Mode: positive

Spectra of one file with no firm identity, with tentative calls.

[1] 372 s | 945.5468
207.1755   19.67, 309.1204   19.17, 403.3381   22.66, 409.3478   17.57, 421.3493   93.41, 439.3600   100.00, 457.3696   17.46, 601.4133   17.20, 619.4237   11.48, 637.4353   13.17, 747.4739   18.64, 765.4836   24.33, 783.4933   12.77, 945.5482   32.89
Losses from the precursor: C6H10O5 to 783.4933, C6H12O6 to 765.4836. Likely Nepasaikosaponin k, CC1OC(OC2C(COC3OC(CO)C(O)C(O)C3O)OC(OC3CCC4(C)C(CCC5(C)C4CC=C4C6CC(C)(C)CCC6(CO)C(O)CC45C)C3(C)CO)C(O)C2O)C(O)C(O)C1O or a close isomer (C48H80O18, [M+H]+). (p = 0.83).
Possible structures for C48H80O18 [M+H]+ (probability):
- Nepasaikosaponin k, CC1OC(OC2C(COC3OC(CO)C(O)C(O)C3O)OC(OC3CCC4(C)C(CCC5(C)C4CC=C4C6CC(C)(C)CCC6(CO)C(O)CC45C)C3(C)CO)C(O)C2O)C(O)C(O)C1O 18%
- CC1OC(OC2C(CO)OC(OC3CCC4(C)C(CCC5(C)C4CC=C4C6CC(C)(C)CCC6(COC6OC(CO)C(O)C(O)C6O)C(O)CC45C)C3(C)CO)C(O)C2O)C(O)C(O)C1O (in silico) 3%
- CC1OC(OC2C(OCC34CCC5(C)C(=CCC6C7(C)CCC(OC8OC(CO)C(O)C(O)C8O)C(C)(C)C7CCC65C)C3CC(C)(C)C(O)C4O)OC(CO)C(O)C2O)C(O)C(O)C1O 3%
- something else 76%

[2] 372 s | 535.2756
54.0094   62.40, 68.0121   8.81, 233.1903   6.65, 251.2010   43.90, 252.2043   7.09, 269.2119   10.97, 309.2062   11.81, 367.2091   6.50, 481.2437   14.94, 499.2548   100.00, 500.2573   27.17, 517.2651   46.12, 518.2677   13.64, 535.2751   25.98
Losses from the precursor: H2O to 517.2651, 2 H2O to 499.2548, 3 H2O to 481.2437. Likely formula C25H42O12 ([M+H]+, ion C25H43O12+). Another ion of the same compound would help confirm this. (p = 0.81)

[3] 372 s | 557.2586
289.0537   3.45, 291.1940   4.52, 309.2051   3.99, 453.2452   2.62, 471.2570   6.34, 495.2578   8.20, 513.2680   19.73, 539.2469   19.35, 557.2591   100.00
Losses from the precursor: H2O to 539.2469, CO2 to 513.2680, C3H2O3 to 471.2570. Likely formula C25H42O12 ([M+Na]+, ion C25H42NaO12+). (p = 0.84)

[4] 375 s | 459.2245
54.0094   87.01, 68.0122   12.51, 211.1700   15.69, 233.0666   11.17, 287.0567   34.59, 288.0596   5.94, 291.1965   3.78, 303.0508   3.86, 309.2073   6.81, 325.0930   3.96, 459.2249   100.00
Likely formula C22H34O10 ([M+H]+, ion C22H35O10+). This scan alone may not settle the call. (p = 0.74).
Possible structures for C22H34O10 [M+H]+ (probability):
- CC1=CC(=O)CC(C)(C)C1CCC(C)OC1OC(COC(=O)CC(=O)O)C(O)C(O)C1O 32%
- something else 68%

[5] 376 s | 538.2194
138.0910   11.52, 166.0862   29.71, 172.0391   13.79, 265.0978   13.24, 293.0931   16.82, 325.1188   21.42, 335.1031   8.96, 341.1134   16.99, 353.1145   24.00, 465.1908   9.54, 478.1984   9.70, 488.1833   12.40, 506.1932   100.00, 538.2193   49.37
Losses from the precursor: CH4O to 506.1932. Likely formula C28H31N3O8 ([M+H]+, ion C28H32N3O8+). (p = 0.80)

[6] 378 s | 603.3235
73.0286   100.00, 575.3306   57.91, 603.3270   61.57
Best ion formula, uncertain: C26H51O15+. Another ion of the same compound would help confirm this. (p = 0.83)

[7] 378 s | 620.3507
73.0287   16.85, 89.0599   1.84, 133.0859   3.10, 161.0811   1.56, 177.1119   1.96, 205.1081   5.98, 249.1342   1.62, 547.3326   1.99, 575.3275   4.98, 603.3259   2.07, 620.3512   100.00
Losses from the precursor: NH3 to 603.3259, CH3NO to 575.3275. Main product ions: 205.1081 C9H17O5+, 73.0287 C3H5O2+. Likely formula C26H50O15 ([M+NH4]+, ion C26H54NO15+). Likely class: Carboxylic acids and derivatives. (p = 0.81).
Possible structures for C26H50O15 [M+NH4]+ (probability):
- O=C(O)CCOCCOCCOCCOCCOCCOCCOCCOCCOCCOCCOCCC(=O)O 47%
- something else 53%

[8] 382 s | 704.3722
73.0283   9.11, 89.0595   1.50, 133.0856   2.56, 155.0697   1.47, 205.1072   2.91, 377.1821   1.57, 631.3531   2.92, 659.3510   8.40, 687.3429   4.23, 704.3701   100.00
Losses from the precursor: NH3 to 687.3429, CH3NO to 659.3510. Low-mass fragments fit 89.0595 C4H9O2+, 73.0283 C3H5O2+.
